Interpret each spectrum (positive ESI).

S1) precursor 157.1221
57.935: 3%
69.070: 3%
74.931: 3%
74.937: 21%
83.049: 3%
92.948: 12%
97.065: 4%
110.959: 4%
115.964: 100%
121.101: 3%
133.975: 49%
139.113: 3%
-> Ion formula probably C9H17O2+. This ion alone may not settle the call. Some main peaks are unassigned, so the spectrum may be mixed. Observed at 681 s.

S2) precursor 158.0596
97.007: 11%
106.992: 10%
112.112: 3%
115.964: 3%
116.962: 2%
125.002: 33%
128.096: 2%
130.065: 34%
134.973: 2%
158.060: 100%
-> Ion formula C10H8NO+; adduct and structure open. Observed at 668 s.

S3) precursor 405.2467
151.111: 100% (C10H15O+)
165.127: 60% (C11H17O+)
167.069: 43% (C9H11O3+)
181.086: 29% (C10H13O3+)
217.122: 32% (C14H17O2+)
221.117: 45% (C13H17O3+)
221.153: 24% (C14H21O2+)
315.194: 41% (C20H27O3+ loss of H10O5)
333.206: 82% (C20H29O4+ loss of H8O4)
394.056: 19%
-> Ion formula probably C20H37O8+. Estimated probability 0.51. Observed at 674 s.

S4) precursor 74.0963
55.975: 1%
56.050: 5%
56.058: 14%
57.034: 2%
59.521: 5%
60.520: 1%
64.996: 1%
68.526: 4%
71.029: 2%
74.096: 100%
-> Ion formula probably C4H12N+. Observed at 686 s.

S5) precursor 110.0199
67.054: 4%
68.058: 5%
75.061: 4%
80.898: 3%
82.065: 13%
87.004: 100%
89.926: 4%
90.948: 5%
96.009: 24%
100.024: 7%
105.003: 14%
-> Likely magnesium adduct ion: MgC2H4N3O+. A better scan would help confirm this. Estimated probability 0.90. Observed at 686 s.

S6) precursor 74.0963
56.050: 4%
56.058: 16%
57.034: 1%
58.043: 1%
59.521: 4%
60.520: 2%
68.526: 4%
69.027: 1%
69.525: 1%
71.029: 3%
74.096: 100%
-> Ion formula probably C4H12N+. Observed at 668 s.

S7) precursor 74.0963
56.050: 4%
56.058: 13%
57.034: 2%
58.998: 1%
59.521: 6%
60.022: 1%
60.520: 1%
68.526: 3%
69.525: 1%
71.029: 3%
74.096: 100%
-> Ion formula probably C4H12N+. Observed at 680 s.

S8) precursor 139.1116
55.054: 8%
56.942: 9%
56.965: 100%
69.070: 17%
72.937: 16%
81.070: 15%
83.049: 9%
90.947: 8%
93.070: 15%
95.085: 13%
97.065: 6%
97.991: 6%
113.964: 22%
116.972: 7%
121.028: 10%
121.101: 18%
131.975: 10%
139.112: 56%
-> Ion formula C9H15O+; adduct and structure open. Some main peaks are unassigned, so the spectrum may be mixed. Observed at 668 s.

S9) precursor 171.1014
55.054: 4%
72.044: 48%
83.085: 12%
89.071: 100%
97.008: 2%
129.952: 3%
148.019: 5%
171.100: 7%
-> Ion formula C9H15O3+; adduct and structure open. A better scan would help confirm this. Observed at 670 s.

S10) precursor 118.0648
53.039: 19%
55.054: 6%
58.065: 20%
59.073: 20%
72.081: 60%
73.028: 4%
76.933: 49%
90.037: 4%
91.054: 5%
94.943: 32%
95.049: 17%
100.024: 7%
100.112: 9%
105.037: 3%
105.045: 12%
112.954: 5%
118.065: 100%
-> Ion formula C8H8N+; adduct and structure open. Observed at 688 s.

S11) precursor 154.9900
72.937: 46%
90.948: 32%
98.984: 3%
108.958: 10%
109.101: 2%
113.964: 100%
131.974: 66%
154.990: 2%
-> Reads as inorganic or metal-containing ion. Estimated probability 0.80. Observed at 690 s.

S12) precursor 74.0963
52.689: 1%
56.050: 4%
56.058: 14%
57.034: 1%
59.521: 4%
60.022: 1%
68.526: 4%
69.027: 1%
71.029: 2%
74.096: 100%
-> Ion formula probably C4H12N+. Observed at 674 s.

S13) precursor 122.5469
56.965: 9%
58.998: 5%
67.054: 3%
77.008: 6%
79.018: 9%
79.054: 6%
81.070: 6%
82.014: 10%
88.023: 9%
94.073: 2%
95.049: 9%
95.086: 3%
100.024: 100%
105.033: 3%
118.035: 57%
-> No confident match or formula. Observed at 678 s.

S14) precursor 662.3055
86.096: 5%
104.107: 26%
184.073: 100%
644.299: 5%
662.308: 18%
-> Small ions: 104.107 C5H14NO+, 86.096 C5H12N+. Commonly read as 104.107 (choline), though other structures fit. Candidate ion formulas, none certain: C39H45NNaO7+ (96% of fragment height). Observed at 683 s.

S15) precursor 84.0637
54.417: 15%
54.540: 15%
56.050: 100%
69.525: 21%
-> C4H7N2+; most likely C4H6N2 as [M+H]+. No structure assigned. The selected precursor is its M+1 isotope peak. Estimated probability 0.75. Observed at 690 s.

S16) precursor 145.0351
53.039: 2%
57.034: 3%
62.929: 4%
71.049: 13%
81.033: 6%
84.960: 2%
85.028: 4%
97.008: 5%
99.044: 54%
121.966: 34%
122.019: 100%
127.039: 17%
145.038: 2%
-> Small ions: 99.044 C5H7O2+, 71.049 C4H7O+. Observed at 685 s.

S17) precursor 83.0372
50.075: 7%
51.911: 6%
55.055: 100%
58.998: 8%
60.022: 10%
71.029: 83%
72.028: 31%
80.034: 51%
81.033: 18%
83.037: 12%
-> No confident match or formula. Observed at 675 s.

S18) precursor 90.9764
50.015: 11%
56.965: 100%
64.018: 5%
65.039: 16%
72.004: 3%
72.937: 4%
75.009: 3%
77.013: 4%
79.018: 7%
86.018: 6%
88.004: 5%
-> No confident match or formula. Observed at 669 s.

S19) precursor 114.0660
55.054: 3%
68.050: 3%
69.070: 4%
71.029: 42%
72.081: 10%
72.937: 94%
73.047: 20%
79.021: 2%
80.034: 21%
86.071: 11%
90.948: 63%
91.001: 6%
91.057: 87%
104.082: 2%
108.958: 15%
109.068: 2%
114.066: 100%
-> Ion formula probably C4H8N3O+. This spectrum alone may not be enough to confirm it. Some main peaks are unassigned, so the spectrum may be mixed. Observed at 687 s.

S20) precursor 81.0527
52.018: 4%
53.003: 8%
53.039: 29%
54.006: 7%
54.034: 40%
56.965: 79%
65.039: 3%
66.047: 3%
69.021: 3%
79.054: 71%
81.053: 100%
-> No confident match or formula. Observed at 679 s.

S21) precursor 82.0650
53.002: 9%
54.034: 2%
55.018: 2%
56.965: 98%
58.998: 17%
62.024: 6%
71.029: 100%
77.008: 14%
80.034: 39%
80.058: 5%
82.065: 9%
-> Ion formula C5H8N+; adduct and structure open. This ion alone may not settle the call. Some main peaks are unassigned, so the spectrum may be mixed. Observed at 689 s.

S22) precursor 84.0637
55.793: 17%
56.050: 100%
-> C4H7N2+; most likely C4H6N2 as [M+H]+. No structure assigned. The selected precursor is its M+1 isotope peak. Estimated probability 0.74. Observed at 683 s.

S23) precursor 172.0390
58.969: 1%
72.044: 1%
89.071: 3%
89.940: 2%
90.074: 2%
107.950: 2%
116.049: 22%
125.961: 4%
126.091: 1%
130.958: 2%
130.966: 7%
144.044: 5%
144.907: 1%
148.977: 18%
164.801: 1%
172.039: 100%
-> Ion formula C10H6NO2+; adduct and structure open. This ion alone may not settle the call. Observed at 673 s.

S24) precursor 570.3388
86.096: 7% (C5H12N+)
104.107: 40% (C5H14NO+)
184.073: 100% (C5H15NO4P+)
341.739: 2%
452.237: 8%
534.317: 6% (C26H49NO8P+ loss of 2 H2O)
552.327: 11% (C26H51NO9P+ loss of H2O)
570.339: 45% (C26H53NO10P+ (precursor))
-> A weak lead: LPC 18:1;O3, C26H52NO10P, [M+H]+. Estimated probability 0.95. Observed at 679 s.

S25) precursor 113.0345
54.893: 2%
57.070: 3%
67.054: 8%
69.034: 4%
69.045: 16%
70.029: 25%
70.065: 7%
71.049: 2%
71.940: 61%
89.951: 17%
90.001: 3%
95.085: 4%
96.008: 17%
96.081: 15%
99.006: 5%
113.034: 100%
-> [M+H]+ of C4H4N2O2; best candidate, uncertain: Uracil, O=c1cc[nH]c(=O)[nH]1. Observed at 684 s.

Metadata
Sample origin: Homo sapiens
Sample metadata: material: serum (reference material SRM 971); method: LC-MS/MS positive, data-dependent MS2 setting IE2
Project: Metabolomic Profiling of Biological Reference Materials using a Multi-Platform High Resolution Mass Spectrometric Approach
